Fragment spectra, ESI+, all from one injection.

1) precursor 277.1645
VERY STRONG (above 60% of base peak): [202.0777]
STRONG (25-60%): [125.0960]
MEDIUM (5-25%): [69.0699 [C5H9+] / 81.0699 [C6H9+] / 93.0698 [C7H9+] / 95.0854 [C7H11+] / 97.0647 [C6H9O+] / 97.1012 [C7H13+] / 107.0854 [C8H11+] / 109.0648 [C7H9O+] / 109.1012 [C8H13+] / 115.0754 [C6H11O2+] / 119.0855 [C9H11+] / 123.0804 / 159.1168 [C12H15+] / 171.1381 [C10H19O2+] / 203.0806 / 203.1276 [C10H19O4+ (loss of C3H6O2)] / 217.0858 / 217.1224 / 231.1380 / 259.1540 [C13H23O5+ (loss of H2O)]]
Result: Likely formula C13H24O6 ([M+H]+, ion C13H25O6+). (p = 0.96). Elutes at 309 s.

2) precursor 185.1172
VERY STRONG (above 60% of base peak): [84.9597 / 97.1011 [C7H13+ (loss of C3H4O3)] / 125.0961]
STRONG (25-60%): [55.0543 [C4H7+] / 79.0542 [C6H7+] / 83.0855 [C6H11+] / 97.0648 [C6H9O+ (loss of C4H8O2)] / 107.0855 [C8H11+ (loss of C2H6O3)] / 117.9797 / 121.1011 / 125.0597 [C7H9O2+ (loss of C3H8O)] / 139.0753 [C8H11O2+ (loss of C2H6O)] / 139.1117 [C9H15O+ (loss of CH2O2)] / 143.9968 / 162.0073 / 167.1067 [C10H15O2+ (loss of H2O)]]
MEDIUM (5-25%): [69.0699 [C5H9+] / 81.0699 [C6H9+] / 93.0698 [C7H9+ (loss of C3H8O3)] / 111.0440 [C6H7O2+ (loss of C4H10O)] / 111.0804 [C7H11O+ (loss of C3H6O2)] / 167.0703]
Result: Ion formula C10H17O3+; adduct and structure open. (p = 1.00). Elutes at 313 s.

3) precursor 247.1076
VERY STRONG (above 60% of base peak): [247.1077 [C13H15N2O3+ precursor]]
STRONG (25-60%): [229.0971 [C13H13N2O2+ (loss of H2O)]]
MEDIUM (5-25%): [170.1176]
WEAK (below 5%): [107.0855 / 125.0960 / 133.1012 [C10H13+] / 135.0805 / 153.0910 / 186.0787 / 187.0946 / 201.1022 / 202.0777 / 202.1438 / 203.1278 / 229.0496]
Result: Likely formula C13H14N2O3 ([M+H]+, ion C13H15N2O3+). (p = 0.88). Elutes at 313 s.
Structure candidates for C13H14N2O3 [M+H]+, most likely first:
Caerulomycin G, COc1cc(CO)nc(-c2ccccn2)c1OC 21%
other 79%

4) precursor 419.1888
VERY STRONG (above 60% of base peak): [123.0416 [C5H8NaO2+]]
STRONG (25-60%): [137.0572 [C6H10NaO2+] / 197.0784 [C8H14NaO4+] / 202.0777 / 271.1152 [C11H20NaO6+]]
MEDIUM (5-25%): [57.0699 [C4H9+] / 71.0855 [C5H11+] / 85.1012 [C6H13+] / 139.0727 [C6H12NaO2+] / 149.0232 [C8H5O3+] / 151.0728 [C7H12NaO2+] / 165.0521 [C7H10NaO3+] / 179.0679 [C8H12NaO3+] / 181.0835 [C8H14NaO3+] / 211.0940 [C9H16NaO4+] / 345.1519 [C14H26NaO8+ (loss of C3H6O2)] / 419.1884 [C17H32NaO10+ precursor]]
WEAK (below 5%): [97.0648 [C6H9O+] / 125.0210 / 203.0857 / 239.0891 [C10H16NaO5+] / 255.1206 [C11H20NaO5+]]
Result: Best ion formula, uncertain: C17H32NaO10+. This ion alone may not settle the call. (p = 0.74). Elutes at 309 s.

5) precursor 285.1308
VERY STRONG (above 60% of base peak): [285.1310 [C12H22NaO6+ precursor]]
STRONG (25-60%): [202.0777]
MEDIUM (5-25%): [81.0699 [C6H9+] / 95.0855 [C7H11+] / 97.0648 [C6H9O+] / 99.0804 [C6H11O+] / 101.0597 [C5H9O2+] / 109.0647 [C7H9O+] / 109.1011 [C8H13+] / 113.0596 [C6H9O2+] / 114.1277 / 121.1011 / 123.0416 [C5H8NaO2+] / 123.0804 / 137.0571 [C6H10NaO2+] / 137.0960 / 154.1227 / 171.1492 / 181.0833 [C8H14NaO3+] / 197.0783 [C8H14NaO4+ (loss of C4H8O2)] / 211.0941 [C9H16NaO4+ (loss of C3H6O2)] / 258.1012]
Result: Best ion formula, uncertain: C12H22NaO6+. This ion alone may not settle the call. (p = 0.51). Elutes at 310 s.

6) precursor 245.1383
VERY STRONG (above 60% of base peak): [83.0855 [C6H11+] / 111.0804 [C7H11O+]]
STRONG (25-60%): [157.0859 [C8H13O3+ (loss of C4H8O2)] / 175.0965 [C8H15O4+ (loss of C4H6O)] / 189.1121 [C9H17O4+ (loss of C3H4O)] / 245.1383 [C12H21O5+ precursor]]
MEDIUM (5-25%): [55.0543 [C4H7+] / 57.0335 [C3H5O+] / 69.0699 [C5H9+] / 93.0699 [C7H9+] / 95.0855 [C7H11+] / 121.0647 [C8H9O+] / 125.0960 / 129.0910 [C7H13O2+] / 139.0753 [C8H11O2+] / 143.1066 [C8H15O2+] / 202.0777]
WEAK (below 5%): [79.0542 / 109.0647 / 171.1016 [C9H15O3+ (loss of C3H6O2)] / 186.0914]
Result: Likely formula C12H20O5 ([M+H]+, ion C12H21O5+). (p = 0.83). Elutes at 309 s.

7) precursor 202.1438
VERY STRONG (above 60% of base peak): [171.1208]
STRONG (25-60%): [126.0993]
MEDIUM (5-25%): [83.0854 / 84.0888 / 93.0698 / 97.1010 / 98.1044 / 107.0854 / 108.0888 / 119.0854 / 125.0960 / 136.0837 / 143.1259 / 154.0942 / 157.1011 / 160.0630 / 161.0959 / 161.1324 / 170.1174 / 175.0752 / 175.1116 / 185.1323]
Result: Ion formula C10H20NO3+; adduct and structure open. Some main peaks are unassigned, so the spectrum may be mixed. Elutes at 313 s.

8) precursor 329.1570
VERY STRONG (above 60% of base peak): [329.1573 [C14H26NaO7+ precursor]]
STRONG (25-60%): [123.0416 [C5H8NaO2+] / 183.0627 [C7H12NaO4+] / 255.1203 [C11H20NaO5+ (loss of C3H6O2)]]
MEDIUM (5-25%): [80.0233 / 95.0467 [C4H8NaO+] / 98.9841 / 125.0209 [C4H6NaO3+] / 137.0572 [C6H10NaO2+] / 138.0651 / 165.0522 [C7H10NaO3+] / 181.0835 [C8H14NaO3+] / 197.0784 [C8H14NaO4+] / 197.1149 [C9H18NaO3+] / 202.0777]
WEAK (below 5%): [64.0158 / 83.0103 [C2H4NaO2+] / 97.0647 [C6H9O+] / 101.0596 [C5H9O2+] / 109.0647 [C7H9O+] / 123.0805 / 239.0892 [C10H16NaO5+ (loss of C4H10O2)]]
Result: Likely formula C14H26O7 ([M+Na]+, ion C14H26NaO7+). (p = 0.80). Elutes at 312 s.

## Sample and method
Source given for the study: environmental samples
Study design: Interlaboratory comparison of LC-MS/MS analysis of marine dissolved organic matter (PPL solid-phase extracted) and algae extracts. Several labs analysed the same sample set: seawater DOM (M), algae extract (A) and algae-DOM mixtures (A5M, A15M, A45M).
Material: algae extract
Method: laboratory 19
Extract: PPL solid-phase extraction
Study: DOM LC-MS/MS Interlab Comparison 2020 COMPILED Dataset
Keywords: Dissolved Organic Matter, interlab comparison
